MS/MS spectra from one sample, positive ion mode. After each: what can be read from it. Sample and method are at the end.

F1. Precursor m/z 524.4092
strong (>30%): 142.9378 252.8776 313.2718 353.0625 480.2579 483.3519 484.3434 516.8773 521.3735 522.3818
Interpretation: Tentative composition C27H59NO6P+. A better scan would help confirm this. Observed at 7.6 min.

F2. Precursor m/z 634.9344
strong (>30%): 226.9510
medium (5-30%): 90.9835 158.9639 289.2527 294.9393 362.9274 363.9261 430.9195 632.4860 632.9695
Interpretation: Likely inorganic or metal-containing ion. Observed at 9.5 min.

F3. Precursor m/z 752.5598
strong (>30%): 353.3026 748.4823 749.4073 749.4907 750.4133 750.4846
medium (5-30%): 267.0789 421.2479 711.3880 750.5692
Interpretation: Tentative composition C43H79NO7P+. Observed at 7.6 min.

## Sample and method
Source given for the study: LapTop
Mass spectrometer: maXis
Study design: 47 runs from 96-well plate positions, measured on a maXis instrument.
Data set: LapTop v2
